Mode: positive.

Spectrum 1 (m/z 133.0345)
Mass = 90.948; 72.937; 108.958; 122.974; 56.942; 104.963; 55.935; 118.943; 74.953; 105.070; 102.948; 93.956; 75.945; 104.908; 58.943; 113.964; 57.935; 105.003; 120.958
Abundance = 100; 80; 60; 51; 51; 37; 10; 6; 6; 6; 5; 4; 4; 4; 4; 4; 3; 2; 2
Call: Reads as inorganic or metal-containing ion. Confidence 0.80. The spectrum may be mixed. It comes off at 12.0 min. Energy setting: 40.

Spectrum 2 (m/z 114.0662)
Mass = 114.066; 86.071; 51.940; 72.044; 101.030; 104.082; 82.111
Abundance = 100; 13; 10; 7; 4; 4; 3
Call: Main product ions: 86.071 C3H8N3+, 72.044 C3H6NO+. C4H8N3O+; most likely C4H7N3O as [M+H]+. No structure assigned. The spectrum may be mixed. It comes off at 12.1 min. Energy setting: 40.

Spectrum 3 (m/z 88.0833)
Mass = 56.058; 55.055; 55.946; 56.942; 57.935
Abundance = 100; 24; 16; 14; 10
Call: Precursor loses CH4O to 56.058. The spectrum may be mixed. It comes off at 12.0 min. Energy setting: 40.

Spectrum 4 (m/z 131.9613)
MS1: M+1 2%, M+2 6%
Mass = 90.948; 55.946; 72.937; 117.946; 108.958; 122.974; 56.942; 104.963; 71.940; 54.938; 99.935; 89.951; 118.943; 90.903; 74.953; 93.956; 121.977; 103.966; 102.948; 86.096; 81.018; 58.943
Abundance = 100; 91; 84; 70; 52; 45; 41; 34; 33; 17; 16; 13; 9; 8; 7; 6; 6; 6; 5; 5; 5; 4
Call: Reads as inorganic or metal-containing ion. Confidence 0.80. It comes off at 12.0 min. Energy setting: 40.

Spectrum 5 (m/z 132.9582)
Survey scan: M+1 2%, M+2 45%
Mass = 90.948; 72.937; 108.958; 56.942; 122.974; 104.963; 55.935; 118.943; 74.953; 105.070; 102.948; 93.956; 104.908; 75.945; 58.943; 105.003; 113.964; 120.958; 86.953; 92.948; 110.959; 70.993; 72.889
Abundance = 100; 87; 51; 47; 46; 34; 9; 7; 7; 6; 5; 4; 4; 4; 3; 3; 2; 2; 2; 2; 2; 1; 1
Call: Reads as inorganic or metal-containing ion. Confidence 0.80. It comes off at 12.1 min. Energy setting: 40.

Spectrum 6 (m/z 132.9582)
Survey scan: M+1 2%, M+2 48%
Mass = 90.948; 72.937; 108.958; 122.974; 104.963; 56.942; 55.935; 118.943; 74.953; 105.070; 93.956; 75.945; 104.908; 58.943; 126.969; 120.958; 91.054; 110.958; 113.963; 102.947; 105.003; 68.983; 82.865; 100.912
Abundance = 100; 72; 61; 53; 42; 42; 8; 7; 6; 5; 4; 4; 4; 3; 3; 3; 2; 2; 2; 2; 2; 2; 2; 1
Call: Reads as inorganic or metal-containing ion. Confidence 0.80. It comes off at 12.1 min. Energy setting: 40.

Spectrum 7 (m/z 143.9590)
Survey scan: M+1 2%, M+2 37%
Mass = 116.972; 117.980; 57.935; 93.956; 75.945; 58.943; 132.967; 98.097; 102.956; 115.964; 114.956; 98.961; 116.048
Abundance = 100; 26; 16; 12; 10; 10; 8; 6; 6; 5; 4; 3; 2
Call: Reads as inorganic or metal-containing ion. Confidence 0.80. It comes off at 12.1 min. Energy setting: 40.

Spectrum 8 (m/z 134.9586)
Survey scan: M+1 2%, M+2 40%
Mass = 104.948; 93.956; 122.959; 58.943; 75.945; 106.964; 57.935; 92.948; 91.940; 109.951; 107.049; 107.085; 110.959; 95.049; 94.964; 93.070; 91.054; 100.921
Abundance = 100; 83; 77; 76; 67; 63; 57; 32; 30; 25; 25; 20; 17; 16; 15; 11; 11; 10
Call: Reads as inorganic or metal-containing ion. Confidence 0.80. It comes off at 12.1 min. Energy setting: 40.

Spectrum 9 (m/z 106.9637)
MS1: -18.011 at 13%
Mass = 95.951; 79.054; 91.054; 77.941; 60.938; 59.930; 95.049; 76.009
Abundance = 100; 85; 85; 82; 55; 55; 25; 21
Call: No confident match or formula. It comes off at 12.1 min. Energy setting: 40.

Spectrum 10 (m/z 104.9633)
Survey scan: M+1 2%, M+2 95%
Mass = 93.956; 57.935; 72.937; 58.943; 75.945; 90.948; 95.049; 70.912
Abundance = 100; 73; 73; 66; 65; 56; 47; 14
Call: Reads as inorganic or metal-containing ion. Confidence 0.80. It comes off at 12.1 min. Energy setting: 40.

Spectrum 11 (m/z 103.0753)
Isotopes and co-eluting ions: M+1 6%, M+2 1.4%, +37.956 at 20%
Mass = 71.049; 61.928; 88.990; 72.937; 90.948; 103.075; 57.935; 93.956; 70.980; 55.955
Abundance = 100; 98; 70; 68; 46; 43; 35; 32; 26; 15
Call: C5H11O2+; most likely C5H10O2 as [M+H]+. No structure assigned. Much of the strong signal is not assigned to this ion. It comes off at 12.1 min. Energy setting: 40.

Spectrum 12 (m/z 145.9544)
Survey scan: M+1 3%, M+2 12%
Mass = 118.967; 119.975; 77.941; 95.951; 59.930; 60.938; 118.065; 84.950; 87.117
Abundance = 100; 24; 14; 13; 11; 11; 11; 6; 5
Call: Reads as inorganic or metal-containing ion. Confidence 0.80. It comes off at 12.1 min. Energy setting: 40.

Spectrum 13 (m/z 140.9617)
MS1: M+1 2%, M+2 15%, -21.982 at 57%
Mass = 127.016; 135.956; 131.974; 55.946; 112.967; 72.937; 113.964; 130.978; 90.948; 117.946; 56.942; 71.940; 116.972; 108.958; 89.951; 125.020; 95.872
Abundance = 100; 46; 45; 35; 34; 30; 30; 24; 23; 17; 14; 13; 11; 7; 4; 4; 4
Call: Reads as inorganic or metal-containing ion. Confidence 0.80. It comes off at 12.1 min. Energy setting: 40.

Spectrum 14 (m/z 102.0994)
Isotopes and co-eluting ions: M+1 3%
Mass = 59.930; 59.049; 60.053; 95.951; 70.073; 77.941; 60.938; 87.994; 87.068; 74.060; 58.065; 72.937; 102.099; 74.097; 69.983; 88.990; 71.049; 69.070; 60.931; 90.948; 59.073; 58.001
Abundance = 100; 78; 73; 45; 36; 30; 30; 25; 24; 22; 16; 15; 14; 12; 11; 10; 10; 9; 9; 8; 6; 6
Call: Precursor loses CH4O to 70.073, C3H6 to 60.053. It comes off at 12.1 min. Energy setting: 40.

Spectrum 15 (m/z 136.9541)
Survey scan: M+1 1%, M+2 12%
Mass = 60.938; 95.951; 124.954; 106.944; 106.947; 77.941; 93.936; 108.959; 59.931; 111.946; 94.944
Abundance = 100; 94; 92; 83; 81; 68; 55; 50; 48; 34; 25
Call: Reads as inorganic or metal-containing ion. Confidence 0.80. It comes off at 12.1 min. Energy setting: 40.

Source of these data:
Species: Homo sapiens
Instrument: Thermo Q Exactive HF-X Orbitrap
Material: monocytes (cultured cells)
Method: reversed phase C18, positive mode
Treatment: beta-glucan
This injection: sample source: Cultured cells; chromatography: Reversed phase; ACQUITY UPLC BEH C18 (100 x 2.1mm,1.7um)
Project: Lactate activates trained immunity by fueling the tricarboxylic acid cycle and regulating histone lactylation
